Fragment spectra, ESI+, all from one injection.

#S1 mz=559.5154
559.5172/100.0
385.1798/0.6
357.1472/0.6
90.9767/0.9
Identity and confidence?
Best ion formula, uncertain: C34H68N2NaO2+. Another ion of the same compound would help confirm this. Retention 717 s.

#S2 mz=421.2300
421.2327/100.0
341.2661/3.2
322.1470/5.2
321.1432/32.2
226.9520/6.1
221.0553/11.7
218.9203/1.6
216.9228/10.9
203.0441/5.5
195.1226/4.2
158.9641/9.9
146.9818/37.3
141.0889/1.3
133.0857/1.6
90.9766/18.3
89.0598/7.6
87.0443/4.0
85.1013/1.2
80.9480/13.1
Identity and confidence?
Tentatively Tri(butoxyethyl)phosphate, CCCCOCCOP(=O)(OCCOCCCC)OCCOCCCC (C18H39O7P, [M+Na]+). Confidence 0.65. Retention 718 s.
Candidates for C18H39O7P [M+Na]+, with the chance of each: Tri(butoxyethyl)phosphate, CCCCOCCOP(=O)(OCCOCCCC)OCCOCCCC, p=65%; not listed, p=35%
Assigned peaks: 87.0443: C4H7O2+; 89.0598: C4H9O2+; 133.0857: C6H13O3+; 146.9818: C2H5NaO4P+; 203.0441: C6H13NaO4P+; 221.0553: C6H15NaO5P+; 321.1432: C12H27NaO6P+ (loss of C6H12O); 341.2661: C18H38NaO4+ (loss of HPO3); 421.2327: C18H39NaO7P+ precursor

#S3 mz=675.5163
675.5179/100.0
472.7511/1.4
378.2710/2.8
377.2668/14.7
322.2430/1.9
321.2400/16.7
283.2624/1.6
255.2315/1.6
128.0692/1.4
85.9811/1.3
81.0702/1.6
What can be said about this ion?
Best ion formula, uncertain: C39H72NaO7+. Confidence 0.50. Retention 719 s.
Assigned peaks: 81.0702: C6H9+; 255.2315: C16H31O2+; 283.2624: C18H35O2+; 321.2400: C18H34NaO3+; 675.5179: C39H72NaO7+ precursor

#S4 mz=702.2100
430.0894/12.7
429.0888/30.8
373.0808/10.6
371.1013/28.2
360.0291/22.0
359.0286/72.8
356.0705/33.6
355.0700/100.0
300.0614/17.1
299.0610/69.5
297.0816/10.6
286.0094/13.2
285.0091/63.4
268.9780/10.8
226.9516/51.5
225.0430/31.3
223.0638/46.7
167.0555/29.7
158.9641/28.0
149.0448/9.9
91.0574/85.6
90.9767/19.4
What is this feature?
Likely siloxane background ion. Confidence 0.95. Retention 720 s.

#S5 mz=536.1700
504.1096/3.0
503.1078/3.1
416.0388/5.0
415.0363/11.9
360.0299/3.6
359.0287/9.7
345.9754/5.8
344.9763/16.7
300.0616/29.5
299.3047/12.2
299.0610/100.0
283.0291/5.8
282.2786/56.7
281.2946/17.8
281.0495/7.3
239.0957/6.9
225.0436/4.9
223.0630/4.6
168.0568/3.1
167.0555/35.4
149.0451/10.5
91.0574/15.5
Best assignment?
Likely siloxane background ion. Confidence 0.95. Retention 720 s.

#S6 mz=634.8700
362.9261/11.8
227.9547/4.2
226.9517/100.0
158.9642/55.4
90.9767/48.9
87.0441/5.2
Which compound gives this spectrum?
Likely inorganic or metal-containing ion. Confidence 0.80. Retention 721 s.

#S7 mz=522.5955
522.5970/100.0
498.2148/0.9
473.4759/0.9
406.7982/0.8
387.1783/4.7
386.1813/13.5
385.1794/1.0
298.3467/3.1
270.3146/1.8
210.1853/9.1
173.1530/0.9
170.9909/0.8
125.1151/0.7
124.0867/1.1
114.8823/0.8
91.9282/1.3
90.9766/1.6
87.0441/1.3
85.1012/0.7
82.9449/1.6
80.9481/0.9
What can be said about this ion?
Best ion formula, uncertain: C36H76N+. This scan alone may not settle the call. Retention 722 s.

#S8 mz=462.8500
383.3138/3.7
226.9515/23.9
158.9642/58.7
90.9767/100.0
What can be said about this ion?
Reads as salt cluster ion (C4H8O10Cl2Na6K+). Confidence 0.87. Retention 722 s.

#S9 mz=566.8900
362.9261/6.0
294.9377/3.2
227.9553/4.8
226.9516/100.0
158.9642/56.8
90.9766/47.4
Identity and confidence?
Likely inorganic or metal-containing ion. Confidence 0.80. Retention 725 s.

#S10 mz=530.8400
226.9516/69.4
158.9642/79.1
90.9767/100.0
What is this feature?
Reads as salt cluster ion (C5H9O12Cl2Na7K+). Confidence 0.85. Retention 725 s.

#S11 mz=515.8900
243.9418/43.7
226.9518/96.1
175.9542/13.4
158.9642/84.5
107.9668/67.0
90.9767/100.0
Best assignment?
Likely inorganic or metal-containing ion. Confidence 0.80. Retention 726 s.

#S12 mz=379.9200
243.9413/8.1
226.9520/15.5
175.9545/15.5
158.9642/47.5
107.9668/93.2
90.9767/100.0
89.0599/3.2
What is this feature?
Likely inorganic or metal-containing ion. Confidence 0.80. Retention 728 s.

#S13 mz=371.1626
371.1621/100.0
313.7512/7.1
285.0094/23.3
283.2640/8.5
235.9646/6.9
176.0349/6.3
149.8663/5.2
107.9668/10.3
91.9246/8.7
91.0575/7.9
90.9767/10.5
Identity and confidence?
Likely siloxane background ion. This scan alone may not settle the call. Confidence 0.93. Retention 728 s.

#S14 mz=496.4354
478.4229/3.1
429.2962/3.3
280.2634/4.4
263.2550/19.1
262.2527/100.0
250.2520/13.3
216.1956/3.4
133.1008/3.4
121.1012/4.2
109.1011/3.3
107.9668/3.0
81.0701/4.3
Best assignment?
C30H58NO4+; most likely C30H57NO4 as [M+H]+. No structure assigned. Confidence 0.97. Retention 729 s.
Assigned peaks: 81.0701: C6H9+; 121.1012: C9H13+; 250.2520: C17H32N+; 262.2527: C18H32N+; 280.2634: C18H34NO+

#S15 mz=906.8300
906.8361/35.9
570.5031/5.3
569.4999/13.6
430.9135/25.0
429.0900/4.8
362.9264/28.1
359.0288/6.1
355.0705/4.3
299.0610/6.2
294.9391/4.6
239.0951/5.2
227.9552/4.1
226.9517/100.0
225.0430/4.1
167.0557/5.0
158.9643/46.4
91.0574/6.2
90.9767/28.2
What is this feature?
Reads as salt cluster ion (C13H13O26Na14+). This scan alone may not settle the call. Confidence 0.79. Retention 730 s.

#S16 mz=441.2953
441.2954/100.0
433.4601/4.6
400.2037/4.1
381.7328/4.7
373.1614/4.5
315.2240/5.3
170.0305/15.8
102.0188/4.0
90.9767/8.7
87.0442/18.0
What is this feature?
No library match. No confident formula. Small ions: 102.0188 C3H4NO3+, 87.0442 C4H7O2+. Retention 732 s.

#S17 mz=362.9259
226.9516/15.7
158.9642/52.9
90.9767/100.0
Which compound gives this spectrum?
Reads as salt cluster ion (C5H5O10Na6+). Confidence 0.94. Retention 733 s.

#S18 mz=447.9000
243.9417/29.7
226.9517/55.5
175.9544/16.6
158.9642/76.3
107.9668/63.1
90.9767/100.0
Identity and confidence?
Likely inorganic or metal-containing ion. Confidence 0.80. Retention 733 s.

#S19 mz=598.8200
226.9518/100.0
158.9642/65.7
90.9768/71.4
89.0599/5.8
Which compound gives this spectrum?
Likely inorganic or metal-containing ion. Confidence 0.80. Retention 736 s.

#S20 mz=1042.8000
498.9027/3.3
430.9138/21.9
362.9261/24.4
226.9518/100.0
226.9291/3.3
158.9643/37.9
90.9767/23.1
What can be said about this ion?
Reads as salt cluster ion (C15H11O26F6Na14+). Confidence 0.90. Retention 736 s.

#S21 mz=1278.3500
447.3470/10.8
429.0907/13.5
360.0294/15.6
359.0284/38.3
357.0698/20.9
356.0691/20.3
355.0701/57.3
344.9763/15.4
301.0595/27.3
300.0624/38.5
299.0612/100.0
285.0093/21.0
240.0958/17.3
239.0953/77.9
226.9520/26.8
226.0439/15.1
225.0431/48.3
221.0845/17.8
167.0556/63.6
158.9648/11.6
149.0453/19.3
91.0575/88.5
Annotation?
Likely siloxane background ion. Confidence 0.95. Retention 737 s.

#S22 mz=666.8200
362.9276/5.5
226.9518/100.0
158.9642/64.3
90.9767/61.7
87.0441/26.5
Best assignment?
Likely inorganic or metal-containing ion. Confidence 0.80. Retention 740 s.

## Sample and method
Source given for the study: environmental samples
MS platform: Q Exactive
Preparation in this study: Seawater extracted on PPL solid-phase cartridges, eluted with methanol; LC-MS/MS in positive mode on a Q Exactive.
Extract: PPL solid-phase extraction
Method: positive mode
Material: seawater dissolved organic matter
Study: Marine DOM Hawaii K-Bay Survey
